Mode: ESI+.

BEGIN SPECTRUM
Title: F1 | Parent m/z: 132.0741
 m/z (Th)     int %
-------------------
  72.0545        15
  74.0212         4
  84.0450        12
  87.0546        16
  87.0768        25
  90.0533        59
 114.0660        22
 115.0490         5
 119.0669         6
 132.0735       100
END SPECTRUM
Fragments with one fitting formula: 115.0490 C4H7N2O2+, 87.0546 C3H7N2O+, 72.0545 C2H6N3+. RT = 16 s

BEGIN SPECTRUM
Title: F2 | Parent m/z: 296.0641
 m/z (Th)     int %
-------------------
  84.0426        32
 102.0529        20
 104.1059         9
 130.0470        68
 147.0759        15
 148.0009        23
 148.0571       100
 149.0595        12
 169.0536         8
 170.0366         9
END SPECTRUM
Tentative composition C8H20KNO6P+. This scan alone may not settle the call. RT = 16 s

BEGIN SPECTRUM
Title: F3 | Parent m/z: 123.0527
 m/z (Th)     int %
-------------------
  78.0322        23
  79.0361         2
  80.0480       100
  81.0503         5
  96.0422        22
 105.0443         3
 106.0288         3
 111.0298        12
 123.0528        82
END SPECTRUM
Candidate ion formulas, none certain: C4H8N2NaO+ 0.10. Mass differences fit HCN to 96.0422, CH3NO to 78.0322. RT = 20 s

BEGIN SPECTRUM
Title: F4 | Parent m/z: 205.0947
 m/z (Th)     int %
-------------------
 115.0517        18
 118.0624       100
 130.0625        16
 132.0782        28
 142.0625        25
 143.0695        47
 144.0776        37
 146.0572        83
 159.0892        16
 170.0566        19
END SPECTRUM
Mass differences fit H2O + NH3 to 170.0566, CH2O2 to 159.0892, C2H5NO2 to 130.0625. RT = 60 s

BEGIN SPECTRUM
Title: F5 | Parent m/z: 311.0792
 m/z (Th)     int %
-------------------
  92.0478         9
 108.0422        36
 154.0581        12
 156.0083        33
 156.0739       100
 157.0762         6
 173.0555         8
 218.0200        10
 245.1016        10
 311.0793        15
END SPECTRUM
Likely Sulfadimethoxine, COc1cc(NS(=O)(=O)c2ccc(N)cc2)nc(OC)n1 (C12H14N4O4S, [M+H]+). Some main peaks are unassigned, so the spectrum may be mixed. RT = 234 s

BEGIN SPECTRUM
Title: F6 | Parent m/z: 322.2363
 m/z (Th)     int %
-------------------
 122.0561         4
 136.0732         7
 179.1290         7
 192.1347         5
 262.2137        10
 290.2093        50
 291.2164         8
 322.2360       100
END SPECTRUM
Tentatively methyl 12-(5-hydroxy-6-methyl-2-pyridinyl)dodecanoate, COC(=O)CCCCCCCCCCCc1ccc(O)c(C)n1 or a related isomer (C19H31NO3, [M+H]+). Estimated probability 0.51. RT = 290 s.
Annotated peaks: 179.1290 C11H17NO+• | 290.2093 C18H28NO2+ (CH4O lost) | 291.2164 C18H29NO2+• | 322.2360 precursor
Candidates for C19H31NO3 [M+H]+, with the chance of each: methyl 12-(5-hydroxy-6-methyl-2-pyridinyl)dodecanoate, COC(=O)CCCCCCCCCCCc1ccc(O)c(C)n1, p=27% | something else, p=73%

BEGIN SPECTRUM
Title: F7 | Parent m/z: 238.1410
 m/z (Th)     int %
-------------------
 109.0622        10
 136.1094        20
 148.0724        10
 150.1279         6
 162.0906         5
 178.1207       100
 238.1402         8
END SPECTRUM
Mass differences fit C2H4O2 to 178.1207. RT = 296 s

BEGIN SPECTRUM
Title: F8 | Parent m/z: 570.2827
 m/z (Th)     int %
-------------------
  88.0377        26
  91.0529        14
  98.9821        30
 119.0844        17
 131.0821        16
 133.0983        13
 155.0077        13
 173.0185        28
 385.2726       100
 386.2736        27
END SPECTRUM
Ion formula C28H45NO9P+; adduct and structure open. This scan alone may not settle the call. RT = 374 s

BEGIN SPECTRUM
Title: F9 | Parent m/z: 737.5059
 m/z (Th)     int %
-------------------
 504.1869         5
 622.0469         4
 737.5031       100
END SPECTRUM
Ion formula C36H74NaO13+; adduct and structure open. This ion alone may not settle the call. RT = 378 s

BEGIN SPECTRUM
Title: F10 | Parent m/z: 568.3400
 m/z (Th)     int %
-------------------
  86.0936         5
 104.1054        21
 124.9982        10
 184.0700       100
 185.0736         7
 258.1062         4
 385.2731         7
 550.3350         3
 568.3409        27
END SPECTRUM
Tentative composition C28H52NNaO7P+. This ion alone may not settle the call. Estimated probability 0.62. RT = 381 s

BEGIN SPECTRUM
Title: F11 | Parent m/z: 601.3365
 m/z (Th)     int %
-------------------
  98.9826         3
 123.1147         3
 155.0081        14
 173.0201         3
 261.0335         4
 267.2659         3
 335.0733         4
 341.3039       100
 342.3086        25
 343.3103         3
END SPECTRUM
Tentative composition C27H54O12P+. This ion alone may not settle the call. Estimated probability 0.60. RT = 419 s.
Annotated peaks: 335.0733 C9H20O11P+ | 341.3039 C21H41O3+

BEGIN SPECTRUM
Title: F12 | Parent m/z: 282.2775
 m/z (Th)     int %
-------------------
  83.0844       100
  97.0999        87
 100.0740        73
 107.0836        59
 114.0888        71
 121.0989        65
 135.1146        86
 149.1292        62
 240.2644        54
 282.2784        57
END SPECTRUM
Ion formula C18H36NO+; adduct and structure open. This scan alone may not settle the call. Some main peaks are unassigned, so the spectrum may be mixed. RT = 479 s

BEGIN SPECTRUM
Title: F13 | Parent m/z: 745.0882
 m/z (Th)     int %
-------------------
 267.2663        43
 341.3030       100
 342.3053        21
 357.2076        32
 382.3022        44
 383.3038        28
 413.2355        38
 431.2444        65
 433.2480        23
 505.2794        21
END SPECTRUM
Not annotated. RT = 521 s

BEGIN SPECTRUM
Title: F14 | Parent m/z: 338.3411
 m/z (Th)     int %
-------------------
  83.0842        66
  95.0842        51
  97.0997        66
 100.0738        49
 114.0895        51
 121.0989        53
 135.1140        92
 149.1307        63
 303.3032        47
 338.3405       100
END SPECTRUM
Ion formula C22H44NO+; adduct and structure open. This scan alone may not settle the call. Some main peaks are unassigned, so the spectrum may be mixed. RT = 553 s

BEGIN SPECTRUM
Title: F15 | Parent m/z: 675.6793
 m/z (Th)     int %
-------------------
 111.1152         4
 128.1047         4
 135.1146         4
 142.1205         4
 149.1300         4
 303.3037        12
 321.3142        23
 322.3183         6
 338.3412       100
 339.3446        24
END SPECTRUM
Ion formula C44H87N2O2+; adduct and structure open. This scan alone may not settle the call. Estimated probability 0.94. RT = 555 s.
Annotated peaks: 303.3037 C22H39+ | 321.3142 C22H41O+ | 338.3412 C22H44NO+

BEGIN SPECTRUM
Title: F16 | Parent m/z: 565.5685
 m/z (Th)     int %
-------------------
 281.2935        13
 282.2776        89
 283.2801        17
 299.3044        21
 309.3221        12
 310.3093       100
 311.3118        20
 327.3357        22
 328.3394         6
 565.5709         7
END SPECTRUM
Likely N-[2-(hexadecanoylamino)ethyl]octadecanamide, CCCCCCCCCCCCCCCCCC(=O)NCCNC(=O)CCCCCCCCCCCCCCC or a close isomer (C36H72N2O2, [M+H]+). Estimated probability 0.73. RT = 569 s.
Annotated peaks: 281.2935 C18H37N2+ | 282.2776 C18H36NO+ | 299.3044 C18H39N2O+ | 310.3093 C20H40NO+ | 327.3357 C20H43N2O+ | 565.5709 precursor
Candidates for C36H72N2O2 [M+H]+, with the chance of each: N-[2-(hexadecanoylamino)ethyl]octadecanamide, CCCCCCCCCCCCCCCCCC(=O)NCCNC(=O)CCCCCCCCCCCCCCC, p=73% | something else, p=27%

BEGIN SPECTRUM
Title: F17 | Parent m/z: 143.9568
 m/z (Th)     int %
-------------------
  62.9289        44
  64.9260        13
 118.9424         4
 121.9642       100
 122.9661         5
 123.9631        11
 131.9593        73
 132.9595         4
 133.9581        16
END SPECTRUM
Reads as inorganic or metal-containing ion. Estimated probability 0.80. RT = 576 s

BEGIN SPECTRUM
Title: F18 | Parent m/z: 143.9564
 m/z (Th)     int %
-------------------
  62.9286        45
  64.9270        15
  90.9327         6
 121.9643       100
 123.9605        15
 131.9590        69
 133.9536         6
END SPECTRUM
Reads as inorganic or metal-containing ion. Estimated probability 0.80. RT = 614 s

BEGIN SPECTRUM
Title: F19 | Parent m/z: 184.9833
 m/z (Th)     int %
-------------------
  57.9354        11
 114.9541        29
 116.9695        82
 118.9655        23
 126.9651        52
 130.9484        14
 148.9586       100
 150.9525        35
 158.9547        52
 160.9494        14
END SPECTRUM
Reads as inorganic or metal-containing ion. Estimated probability 0.80. RT = 649 s

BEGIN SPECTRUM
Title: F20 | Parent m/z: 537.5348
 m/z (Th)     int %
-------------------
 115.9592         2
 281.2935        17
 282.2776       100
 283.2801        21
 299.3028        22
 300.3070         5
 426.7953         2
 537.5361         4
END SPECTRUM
Tentatively N-[2-(hexadecanoylamino)ethyl]hexadecanamide, CCCCCCCCCCCCCCCC(=O)NCCNC(=O)CCCCCCCCCCCCCCC or a related isomer (C34H68N2O2, [M+H]+). Estimated probability 0.68. RT = 681 s.
Annotated peaks: 281.2935 C18H37N2+ | 282.2776 C18H36NO+ | 299.3028 C18H39N2O+ | 537.5361 precursor
Candidates for C34H68N2O2 [M+H]+, with the chance of each: N-[2-(hexadecanoylamino)ethyl]hexadecanamide, CCCCCCCCCCCCCCCC(=O)NCCNC(=O)CCCCCCCCCCCCCCC, p=68% | something else, p=32%

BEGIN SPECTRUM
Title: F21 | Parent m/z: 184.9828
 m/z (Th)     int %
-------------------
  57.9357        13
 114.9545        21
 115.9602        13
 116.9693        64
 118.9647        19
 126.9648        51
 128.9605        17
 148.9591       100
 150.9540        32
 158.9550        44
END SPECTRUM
Reads as inorganic or metal-containing ion. Estimated probability 0.80. RT = 684 s

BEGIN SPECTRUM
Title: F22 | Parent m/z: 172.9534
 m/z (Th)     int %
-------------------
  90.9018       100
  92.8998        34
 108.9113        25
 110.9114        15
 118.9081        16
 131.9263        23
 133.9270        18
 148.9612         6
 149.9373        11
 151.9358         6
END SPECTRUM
Reads as inorganic or metal-containing ion. Estimated probability 0.80. RT = 686 s

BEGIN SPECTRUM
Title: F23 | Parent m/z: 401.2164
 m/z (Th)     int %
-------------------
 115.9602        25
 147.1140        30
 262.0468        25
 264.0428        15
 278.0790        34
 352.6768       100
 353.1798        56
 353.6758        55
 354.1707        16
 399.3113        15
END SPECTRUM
Reads as metal adduct ion. Estimated probability 0.53. RT = 689 s

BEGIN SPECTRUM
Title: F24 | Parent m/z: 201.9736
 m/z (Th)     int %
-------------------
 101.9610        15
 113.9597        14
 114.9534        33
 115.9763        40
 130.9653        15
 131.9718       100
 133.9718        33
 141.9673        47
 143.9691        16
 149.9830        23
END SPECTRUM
Reads as inorganic or metal-containing ion. Estimated probability 0.80. RT = 713 s

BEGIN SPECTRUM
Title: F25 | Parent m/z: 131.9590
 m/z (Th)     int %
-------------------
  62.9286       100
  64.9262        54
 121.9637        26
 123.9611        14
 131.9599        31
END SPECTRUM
Reads as inorganic or metal-containing ion. Estimated probability 0.80. RT = 729 s

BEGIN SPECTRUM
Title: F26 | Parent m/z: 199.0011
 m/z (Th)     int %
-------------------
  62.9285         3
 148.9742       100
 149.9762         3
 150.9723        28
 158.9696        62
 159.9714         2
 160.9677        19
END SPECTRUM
Reads as inorganic or metal-containing ion. Estimated probability 0.80. RT = 729 s

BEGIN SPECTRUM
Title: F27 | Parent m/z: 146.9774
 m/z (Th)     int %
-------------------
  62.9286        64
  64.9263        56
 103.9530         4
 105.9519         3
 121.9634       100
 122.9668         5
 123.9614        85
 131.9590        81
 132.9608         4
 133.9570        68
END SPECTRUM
Reads as inorganic or metal-containing ion. Estimated probability 0.80. RT = 730 s

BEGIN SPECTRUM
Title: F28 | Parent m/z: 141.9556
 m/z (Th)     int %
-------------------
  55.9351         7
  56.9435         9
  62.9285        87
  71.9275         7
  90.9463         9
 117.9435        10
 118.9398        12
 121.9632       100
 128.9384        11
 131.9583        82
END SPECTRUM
Reads as inorganic or metal-containing ion. Estimated probability 0.80. RT = 731 s

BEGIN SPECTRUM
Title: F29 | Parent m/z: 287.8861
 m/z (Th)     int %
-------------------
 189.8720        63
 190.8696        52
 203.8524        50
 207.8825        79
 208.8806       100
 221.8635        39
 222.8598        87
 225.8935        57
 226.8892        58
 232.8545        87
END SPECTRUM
Reads as inorganic or metal-containing ion. Estimated probability 0.80. RT = 732 s

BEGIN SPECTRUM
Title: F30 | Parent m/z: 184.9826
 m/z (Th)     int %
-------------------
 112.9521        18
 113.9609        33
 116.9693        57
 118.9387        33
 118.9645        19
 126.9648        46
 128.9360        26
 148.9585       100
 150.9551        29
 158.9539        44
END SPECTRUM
Reads as inorganic or metal-containing ion. Estimated probability 0.80. RT = 734 s

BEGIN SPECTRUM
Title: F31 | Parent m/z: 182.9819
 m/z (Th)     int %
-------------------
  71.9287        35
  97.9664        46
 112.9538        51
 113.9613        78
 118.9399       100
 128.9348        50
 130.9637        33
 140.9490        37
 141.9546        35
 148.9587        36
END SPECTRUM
Reads as inorganic or metal-containing ion. Estimated probability 0.80. RT = 738 s

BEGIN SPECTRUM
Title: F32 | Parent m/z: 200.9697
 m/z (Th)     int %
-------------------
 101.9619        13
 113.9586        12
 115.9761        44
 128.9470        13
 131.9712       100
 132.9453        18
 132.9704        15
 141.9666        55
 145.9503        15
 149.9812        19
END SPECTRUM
Reads as inorganic or metal-containing ion. Estimated probability 0.80. RT = 740 s

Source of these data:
Species: Mus musculus
MS platform: impact
Method: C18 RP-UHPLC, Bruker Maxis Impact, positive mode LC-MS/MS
Tags: GNPS, Metabolomics, mus musculus
Repository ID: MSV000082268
